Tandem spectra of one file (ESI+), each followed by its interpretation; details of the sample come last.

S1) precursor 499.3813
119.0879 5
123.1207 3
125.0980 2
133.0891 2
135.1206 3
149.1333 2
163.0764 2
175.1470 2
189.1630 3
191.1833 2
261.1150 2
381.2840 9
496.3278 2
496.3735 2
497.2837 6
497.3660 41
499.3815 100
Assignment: Tentative composition C32H51O4+. A better scan would help confirm this. Observed at 8.3 min.

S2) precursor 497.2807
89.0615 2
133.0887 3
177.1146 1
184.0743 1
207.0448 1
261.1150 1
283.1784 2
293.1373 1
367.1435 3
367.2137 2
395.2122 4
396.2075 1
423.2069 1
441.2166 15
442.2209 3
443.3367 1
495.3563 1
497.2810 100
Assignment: Mass differences fit C4H8 to 441.2166. Fragments with one fitting formula: 89.0615 C4H9O2+. Observed at 7.7 min.

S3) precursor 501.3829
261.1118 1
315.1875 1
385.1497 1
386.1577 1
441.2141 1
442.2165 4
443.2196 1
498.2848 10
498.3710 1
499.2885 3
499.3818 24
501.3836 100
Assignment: Tentative composition C26H54NaO7+. Another ion of the same compound would help confirm this. Observed at 8.1 min.

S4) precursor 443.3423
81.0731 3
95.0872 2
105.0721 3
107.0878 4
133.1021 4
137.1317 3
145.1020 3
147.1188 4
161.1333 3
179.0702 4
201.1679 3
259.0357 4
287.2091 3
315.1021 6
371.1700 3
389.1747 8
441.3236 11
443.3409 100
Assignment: Fragments with one fitting formula: 107.0878 C8H11+, 95.0872 C7H11+. Observed at 8.1 min.

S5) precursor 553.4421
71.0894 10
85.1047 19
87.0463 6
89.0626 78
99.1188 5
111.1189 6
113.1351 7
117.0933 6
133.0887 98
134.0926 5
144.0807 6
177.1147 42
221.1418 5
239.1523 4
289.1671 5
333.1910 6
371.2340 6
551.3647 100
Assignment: Tentative composition C28H61N2O8+. Another ion of the same compound would help confirm this. Much of the strong signal is not assigned to this ion. Observed at 7.3 min.

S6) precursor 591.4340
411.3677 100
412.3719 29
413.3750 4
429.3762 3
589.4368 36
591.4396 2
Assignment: Tentative composition C35H59O7+. A better scan would help confirm this. Observed at 8.0 min.
Structure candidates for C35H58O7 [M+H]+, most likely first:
  0.30 CCC(CCC(C)C1CCC2C3C(=O)C=C4CC(OC5OC(CO)C(O)C(O)C5O)CCC4(C)C3CCC12C)C(C)C
  0.70 none of these
Peaks:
  411.3677: C29H47O+

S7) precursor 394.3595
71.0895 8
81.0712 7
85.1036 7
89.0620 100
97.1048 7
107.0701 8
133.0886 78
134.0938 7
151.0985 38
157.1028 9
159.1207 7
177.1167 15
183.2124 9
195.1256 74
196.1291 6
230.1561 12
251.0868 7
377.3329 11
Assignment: Mass differences fit NH3 to 377.3329. Fragments with one fitting formula: 107.0701 C4H11O3+, 89.0620 C4H9O2+, 81.0712 C6H9+. Observed at 7.6 min.

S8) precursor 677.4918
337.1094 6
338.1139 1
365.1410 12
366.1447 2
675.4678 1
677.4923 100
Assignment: Tentative composition C34H70NaO11+. Another ion of the same compound would help confirm this. Observed at 7.8 min.

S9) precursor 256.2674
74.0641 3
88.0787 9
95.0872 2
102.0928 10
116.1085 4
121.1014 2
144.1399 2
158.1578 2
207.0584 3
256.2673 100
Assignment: Likely formula C16H33NO ([M+H]+, ion C16H34NO+). A better scan would help confirm this. Observed at 7.8 min.
Structure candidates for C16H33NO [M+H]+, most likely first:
  0.26 Palmitamide, CCCCCCCCCCCCCCCC(N)=O
  0.74 none of these
Peaks:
  95.0872: C7H11+
  102.0928: C5H12NO+
  116.1085: C6H14NO+
  121.1014: C9H13+
  144.1399: C8H18NO+
  256.2673: C16H34NO+ precursor

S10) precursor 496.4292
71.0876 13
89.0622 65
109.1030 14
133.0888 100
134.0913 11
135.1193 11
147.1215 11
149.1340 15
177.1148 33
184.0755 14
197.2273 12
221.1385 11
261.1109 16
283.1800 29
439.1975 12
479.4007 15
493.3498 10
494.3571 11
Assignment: Mass differences fit NH3 to 479.4007. Fragments with one fitting formula: 149.1340 C11H17+, 135.1193 C10H15+, 109.1030 C8H13+, 71.0876 C5H11+. Observed at 7.9 min.

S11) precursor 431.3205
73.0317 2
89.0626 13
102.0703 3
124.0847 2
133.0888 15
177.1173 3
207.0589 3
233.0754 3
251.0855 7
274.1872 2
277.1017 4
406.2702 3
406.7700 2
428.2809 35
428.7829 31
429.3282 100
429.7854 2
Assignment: Tentative composition C27H43O4+. This spectrum alone may not be enough to confirm it. Much of the strong signal is not assigned to this ion. Observed at 7.4 min.

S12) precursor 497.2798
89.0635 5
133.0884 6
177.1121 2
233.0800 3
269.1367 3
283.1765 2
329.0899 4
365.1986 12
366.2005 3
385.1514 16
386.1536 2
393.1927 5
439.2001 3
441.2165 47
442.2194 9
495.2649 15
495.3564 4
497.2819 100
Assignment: Tentatively bis(2,4-ditert-butylphenyl) hydrogen phosphate, CC(C)(C)c1ccc(OP(=O)(O)Oc2ccc(C(C)(C)C)cc2C(C)(C)C)c(C(C)(C)C)c1 (C28H43O4P, [M+Na]+). Likely class: Organic phosphoric acids and derivatives. Another ion of the same compound would help confirm this. Observed at 8.1 min.
Peaks:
  269.1367: C21H17+
  329.0899: C16H19NaO4P+
  385.1514: C20H27NaO4P+
  439.2001: C24H33NaO4P+
  441.2165: C24H35NaO4P+
  497.2819: C28H43NaO4P+ precursor

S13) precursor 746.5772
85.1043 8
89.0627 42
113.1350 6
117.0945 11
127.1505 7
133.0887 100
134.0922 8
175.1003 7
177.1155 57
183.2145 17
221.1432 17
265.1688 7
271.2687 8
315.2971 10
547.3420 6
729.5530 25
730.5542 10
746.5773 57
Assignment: Mass differences fit NH3 to 729.5530. Fragments with one fitting formula: 127.1505 C9H19+. Observed at 7.4 min.

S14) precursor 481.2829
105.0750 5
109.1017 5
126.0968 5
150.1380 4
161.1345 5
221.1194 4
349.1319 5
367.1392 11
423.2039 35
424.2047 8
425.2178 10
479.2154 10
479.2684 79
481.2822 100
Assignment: Tentative composition C32H37N2O2+. A better scan would help confirm this. Observed at 8.3 min.

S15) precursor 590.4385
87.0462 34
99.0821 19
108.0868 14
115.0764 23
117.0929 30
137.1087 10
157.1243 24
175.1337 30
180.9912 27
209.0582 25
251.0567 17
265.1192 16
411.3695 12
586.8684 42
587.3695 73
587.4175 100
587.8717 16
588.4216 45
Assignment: Fragments with one fitting formula: 137.1087 C8H13N2+, 87.0462 C4H7O2+. Observed at 8.4 min.

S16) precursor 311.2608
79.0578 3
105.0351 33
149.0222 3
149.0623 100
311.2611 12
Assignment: Tentative composition C19H35O3+. Another ion of the same compound would help confirm this. Much of the strong signal is not assigned to this ion. Observed at 7.7 min.

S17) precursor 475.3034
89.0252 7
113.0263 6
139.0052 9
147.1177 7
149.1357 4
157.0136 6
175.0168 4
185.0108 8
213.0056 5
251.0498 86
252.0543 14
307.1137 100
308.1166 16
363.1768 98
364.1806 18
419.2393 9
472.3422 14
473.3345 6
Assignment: Likely formula C28H43O4P ([M+H]+, ion C28H44O4P+). Likely class: Organic phosphoric acids and derivatives. Observed at 8.1 min.
Structure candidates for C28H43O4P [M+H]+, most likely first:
  0.30 bis(2,4-ditert-butylphenyl) hydrogen phosphate, CC(C)(C)c1ccc(OP(=O)(O)Oc2ccc(C(C)(C)C)cc2C(C)(C)C)c(C(C)(C)C)c1
  0.07 bis(2,6-ditert-butylphenyl) hydrogen phosphate, CC(C)(C)c1cccc(C(C)(C)C)c1OP(=O)(O)Oc1c(C(C)(C)C)cccc1C(C)(C)C
  0.04 CC(C)(C)CC(C)(C)c1ccc(OP(=O)(O)Oc2ccc(C(C)(C)CC(C)(C)C)cc2)cc1
  0.03 bis(3,5-ditert-butylphenyl) hydrogen phosphate, CC(C)(C)c1cc(OP(=O)(O)Oc2cc(C(C)(C)C)cc(C(C)(C)C)c2)cc(C(C)(C)C)c1
  0.56 none of these
Peaks:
  147.1177: C11H15+
  307.1137: C16H20O4P+
  363.1768: C20H28O4P+
  419.2393: C24H36O4P+

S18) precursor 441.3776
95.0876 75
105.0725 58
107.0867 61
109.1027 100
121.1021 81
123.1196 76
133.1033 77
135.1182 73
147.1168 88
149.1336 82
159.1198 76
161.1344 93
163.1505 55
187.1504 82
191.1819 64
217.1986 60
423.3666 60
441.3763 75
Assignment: Tentative composition C30H49O2+. A better scan would help confirm this. Observed at 8.4 min.
Peaks:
  95.0876: C7H11+
  107.0867: C8H11+
  109.1027: C8H13+
  121.1021: C9H13+
  133.1033: C10H13+
  135.1182: C10H15+
  147.1168: C11H15+
  149.1336: C11H17+
  161.1344: C12H17+
  163.1505: C12H19+
  187.1504: C14H19+
  191.1819: C14H23+
  217.1986: C16H25+
  423.3666: C30H47O+
  441.3763: C30H49O2+ precursor

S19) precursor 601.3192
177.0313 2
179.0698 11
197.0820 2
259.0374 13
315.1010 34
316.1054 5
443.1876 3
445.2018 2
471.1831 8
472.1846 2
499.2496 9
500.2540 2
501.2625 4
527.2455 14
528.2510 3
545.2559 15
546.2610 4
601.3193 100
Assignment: Likely formula C28H51O10P ([M+Na]+, ion C28H51NaO10P+). A better scan would help confirm this. Observed at 8.2 min.
Peaks:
  197.0820: C10H13O4+
  471.1831: C20H33NaO9P+
  527.2455: C24H41NaO9P+
  545.2559: C24H43NaO10P+
  601.3193: C28H51NaO10P+ precursor

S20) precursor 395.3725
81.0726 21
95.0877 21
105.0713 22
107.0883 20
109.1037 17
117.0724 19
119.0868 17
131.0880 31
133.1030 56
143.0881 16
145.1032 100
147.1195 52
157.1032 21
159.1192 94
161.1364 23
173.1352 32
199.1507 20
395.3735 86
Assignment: Tentative composition C29H47+. Likely class: Steroids and steroid derivatives. A better scan would help confirm this. Observed at 7.8 min.
Peaks:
  95.0877: C7H11+
  105.0713: C8H9+
  117.0724: C9H9+
  119.0868: C9H11+
  131.0880: C10H11+
  133.1030: C10H13+
  143.0881: C11H11+
  145.1032: C11H13+
  157.1032: C12H13+
  159.1192: C12H15+
  173.1352: C13H17+
  199.1507: C15H19+
  395.3735: C29H47+ precursor

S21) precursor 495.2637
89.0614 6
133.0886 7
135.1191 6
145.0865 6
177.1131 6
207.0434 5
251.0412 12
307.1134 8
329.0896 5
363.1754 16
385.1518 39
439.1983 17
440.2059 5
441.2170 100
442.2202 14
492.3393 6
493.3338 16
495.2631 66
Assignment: Tentative composition C30H40O4P+. A better scan would help confirm this. Observed at 8.1 min.
Structure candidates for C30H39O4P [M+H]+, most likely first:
  0.25 tris(4-tert-butylphenyl) phosphate, CC(C)(C)c1ccc(OP(=O)(Oc2ccc(C(C)(C)C)cc2)Oc2ccc(C(C)(C)C)cc2)cc1
  0.09 tris[4-(2-methylpropyl)phenyl] phosphate, CC(C)Cc1ccc(OP(=O)(Oc2ccc(CC(C)C)cc2)Oc2ccc(CC(C)C)cc2)cc1
  0.04 Tris(tert-butylphenyl) phosphate, CC(C)(C)c1ccccc1OP(=O)(Oc1ccccc1C(C)(C)C)Oc1ccccc1C(C)(C)C
  0.62 none of these
Peaks:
  135.1191: C10H15+
  307.1134: C16H20O4P+
  441.2170: C26H34O4P+
  495.2631: C30H40O4P+ precursor

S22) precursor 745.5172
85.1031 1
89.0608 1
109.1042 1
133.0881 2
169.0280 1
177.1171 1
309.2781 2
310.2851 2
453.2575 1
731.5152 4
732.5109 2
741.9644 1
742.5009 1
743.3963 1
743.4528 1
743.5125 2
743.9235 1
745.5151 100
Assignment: Tentative composition C38H74NaO12+. Another ion of the same compound would help confirm this. Observed at 8.5 min.

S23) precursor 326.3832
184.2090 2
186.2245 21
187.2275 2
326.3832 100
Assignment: [M]+ of C22H48N; a weak lead is Didecyl-dimethylammonium, CCCCCCCCCC[N+](C)(C)CCCCCCCCCC or something close to it. Likely class: Organonitrogen compounds. A better scan would help confirm this. Observed at 7.9 min.
Structure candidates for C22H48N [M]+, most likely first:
  0.66 Didecyl-dimethylammonium, CCCCCCCCCC[N+](C)(C)CCCCCCCCCC
  0.34 none of these
Peaks:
  184.2090: C12H26N+
  186.2245: C12H28N+
  326.3832: C22H48N+ precursor

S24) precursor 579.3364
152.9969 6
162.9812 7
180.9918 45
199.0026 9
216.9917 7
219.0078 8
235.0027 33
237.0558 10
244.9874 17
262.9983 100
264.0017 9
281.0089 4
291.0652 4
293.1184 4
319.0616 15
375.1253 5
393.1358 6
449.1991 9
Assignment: Tentative composition C28H52O10P+. A better scan would help confirm this. Observed at 8.2 min.

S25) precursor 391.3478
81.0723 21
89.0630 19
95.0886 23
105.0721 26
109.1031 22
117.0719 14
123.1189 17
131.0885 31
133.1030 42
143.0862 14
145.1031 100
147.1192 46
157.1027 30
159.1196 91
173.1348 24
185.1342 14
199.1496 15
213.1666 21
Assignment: Fragments with one fitting formula: 123.1189 C9H15+, 109.1031 C8H13+. Observed at 7.9 min.

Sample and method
Species: Homo sapiens
Mass spectrometer: maXis
Preparation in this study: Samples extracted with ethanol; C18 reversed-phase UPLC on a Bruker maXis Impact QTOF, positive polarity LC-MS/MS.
Material: feces
Clinical group: healthy late preterm infant
Method: C18 RP-UPLC maXis Impact positive mode
